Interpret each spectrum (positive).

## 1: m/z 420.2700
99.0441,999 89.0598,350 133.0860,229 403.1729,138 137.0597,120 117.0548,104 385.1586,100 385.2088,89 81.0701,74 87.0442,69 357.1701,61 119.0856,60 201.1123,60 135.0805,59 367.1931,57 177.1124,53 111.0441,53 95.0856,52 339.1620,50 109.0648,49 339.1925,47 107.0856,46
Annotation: Low-mass fragments fit 137.0597 C8H9O2+, 135.0805 C9H11O+, 133.0860 C6H13O3+, 119.0856 C9H11+, 117.0548 C5H9O3+, 111.0441 C6H7O2+, 99.0441 C5H7O2+, 95.0856 C7H11+, 89.0598 C4H9O2+, 87.0442 C4H7O2+, 81.0701 C6H9+. Often a marker: 133.0860 (polyethylene glycol unit), 89.0598 (polyethylene glycol unit); isomers are possible. Observed at 7.4 min.

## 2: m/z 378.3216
378.3216,999[C20H44NO5+ (precursor)] 272.2586,543[C16H34NO2+ (C4H10O3 lost)] 316.2848,250[C18H38NO3+ (C2H6O2 lost)] 361.1640,133 343.1540,99 315.1598,72 146.1175,58[C7H16NO2+] 132.1019,47[C6H14NO2+] 297.1486,43 343.1908,35 325.1438,27 269.1536,25 361.2025,24
Annotation: [M+H]+ of C20H43NO5; a weak lead is CCCCCCCCCCN(CCOCCO)CCOCCOCCO or something close to it. Confidence 0.56. Observed at 7.4 min.
Chance of each structure for C20H43NO5 [M+H]+: CCCCCCCCCCN(CCOCCO)CCOCCOCCO, p=0.56 | other, p=0.44

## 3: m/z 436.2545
201.1121,999[C10H17O4+] 129.0546,611[C6H9O3+] 111.0441,475[C6H7O2+] 147.0652,454[C6H11O4+] 101.0597,252[C5H9O2+] 183.1016,156[C10H15O3+] 329.1596,105 83.0493,48[C5H7O+] 401.2185,43
Annotation: Tentatively (AA-BD)2 linear, O=C(O)CCCCC(=O)OCCCCOC(=O)CCCCC(=O)OCCCCO (C20H34O9, [M+NH4]+). Likely class: Hydroxy acids and derivatives. Confidence 0.63. Observed at 7.5 min.
Chance of each structure for C20H34O9 [M+NH4]+: (AA-BD)2 linear, O=C(O)CCCCC(=O)OCCCCOC(=O)CCCCC(=O)OCCCCO, p=0.63 | other, p=0.37

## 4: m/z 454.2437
419.2134,999 117.0547,662[C5H9O3+] 401.1976,637 373.2017,627[C22H29O5+ (CH7NO3 lost)] 99.0441,584[C5H7O2+] 419.1660,560 89.0599,549[C4H9O2+] 133.0860,487[C6H13O3+] 355.1911,431[C22H27O4+ (CH9NO4 lost)] 107.0857,414[C8H11+] 391.1686,407 81.0700,406[C6H9+] 373.1632,389 145.1011,382[C11H13+] 437.2197,374 119.0857,365[C9H11+] 133.1010,353[C10H13+] 437.1680,349 383.1845,339[C23H27O5+ (H9NO3 lost)] 121.1012,330[C9H13+] 341.1755,327[C21H25O4+ (C2H11NO4 lost)] 391.2184,326
Annotation: C23H36NO8+; most likely C23H32O8 as [M+NH4]+. No structure assigned. Confidence 0.96. Observed at 7.5 min.

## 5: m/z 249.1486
137.0598,999[C8H9O2+ (C7H12O lost)] 249.1483,967[C15H21O3+ (precursor)] 231.1378,502[C15H19O2+ (H2O lost)] 231.1019,434 189.1273,407[C13H17O+ (C2H4O2 lost)] 203.1432,342[C14H19O+ (CH2O2 lost)] 107.0856,338[C8H11+ (C7H10O3 lost)] 119.0855,255[C9H11+ (C6H10O3 lost)] 185.1326,246[C14H17+ (CH2O2 + H2O lost)] 171.1167,241[C13H15+ (C2H6O3 lost)] 145.1013,223[C11H13+ (C4H8O3 lost)] 81.0701,219[C6H9+ (C9H12O3 lost)] 203.1068,207[C13H15O2+ (C2H6O lost)] 189.0910,203[C12H13O2+ (C3H8O lost)] 213.1277,199[C15H17O+ (2 H2O lost)] 105.0699,199[C8H9+ (C7H12O3 lost)] 161.0961,195[C11H13O+ (C4H8O2 lost)] 157.1014,189[C12H13+ (C3H8O3 lost)] 133.1012,188[C10H13+ (C5H8O3 lost)] 109.0649,178[C7H9O+ (C8H12O2 lost)] 159.1170,170[C12H15+ (C3H6O3 lost)] 175.1120,165[C12H15O+ (C3H6O2 lost)]
Annotation: C15H21O3+; most likely C15H20O3 as [M+H]+. No structure assigned. Confidence 0.79. Observed at 7.5 min.

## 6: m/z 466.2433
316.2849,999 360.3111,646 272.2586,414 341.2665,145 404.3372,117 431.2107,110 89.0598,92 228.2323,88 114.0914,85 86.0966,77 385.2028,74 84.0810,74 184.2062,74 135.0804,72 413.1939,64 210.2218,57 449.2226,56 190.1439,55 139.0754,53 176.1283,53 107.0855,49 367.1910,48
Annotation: Tentative composition C24H36NO8+. Observed at 7.6 min.

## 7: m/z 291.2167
273.1851,999 273.1490,890 157.1223,779[C9H17O2+ (C6H14O3 lost)] 245.1537,778 81.0701,626[C6H9+] 115.0755,616[C6H11O2+ (C9H20O3 lost)] 231.1378,551 145.1012,524[C11H13+ (C4H18O5 lost)] 159.1170,514[C12H15+ (C3H16O5 lost)] 171.1169,508 185.1327,500 157.1017,500[C12H13+ (C3H18O5 lost)] 213.1278,437 107.0856,436[C8H11+ (C7H20O5 lost)] 119.0856,435[C9H11+ (C6H20O5 lost)] 133.1013,428[C10H13+ (C5H18O5 lost)] 99.0805,425[C6H11O+ (C9H20O4 lost)] 105.0699,417[C8H9+ (C7H22O5 lost)] 95.0856,400[C7H11+ (C8H20O5 lost)] 227.1434,390 97.0648,389[C6H9O+ (C9H22O4 lost)] 85.0648,388[C5H9O+]
Annotation: Tentative composition C15H31O5+. A better scan would help confirm this. Confidence 0.74. Observed at 7.6 min.

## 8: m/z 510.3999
510.4003,999[C26H56NO8+ (precursor)] 316.2849,432[C18H38NO3+ (C8H18O5 lost)] 404.3373,195[C22H46NO5+ (C4H10O3 lost)] 228.2324,170[C14H30NO+] 272.2586,152[C16H34NO2+] 89.0598,45[C4H9O2+] 492.3896,36[C26H54NO7+ (H2O lost)] 448.3629,33[C24H50NO6+ (C2H6O2 lost)] 86.0965,30[C5H12N+] 114.0915,26[C6H12NO+] 84.0808,25[C5H10N+] 184.2057,25[C12H26N+] 210.2220,23[C14H28N+] 212.2372,23[C14H30N+] 88.0758,21[C4H10NO+] 176.1284,20[C8H18NO3+] 190.1437,19[C9H20NO3+] 139.0753,17[C8H11O2+] 146.1172,17[C7H16NO2+]
Annotation: C26H56NO8+; most likely C26H55NO8 as [M+H]+. No structure assigned. A better scan would help confirm this. Confidence 0.72. Observed at 7.6 min.
Chance of each structure for C26H55NO8 [M+H]+: CCCCCCCCCCN(CCOCCOCCOCCO)CCOCCOCCOCCO, p=0.36 | other, p=0.64

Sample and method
Source given for the study: environmental samples
MS platform: Q Exactive
Study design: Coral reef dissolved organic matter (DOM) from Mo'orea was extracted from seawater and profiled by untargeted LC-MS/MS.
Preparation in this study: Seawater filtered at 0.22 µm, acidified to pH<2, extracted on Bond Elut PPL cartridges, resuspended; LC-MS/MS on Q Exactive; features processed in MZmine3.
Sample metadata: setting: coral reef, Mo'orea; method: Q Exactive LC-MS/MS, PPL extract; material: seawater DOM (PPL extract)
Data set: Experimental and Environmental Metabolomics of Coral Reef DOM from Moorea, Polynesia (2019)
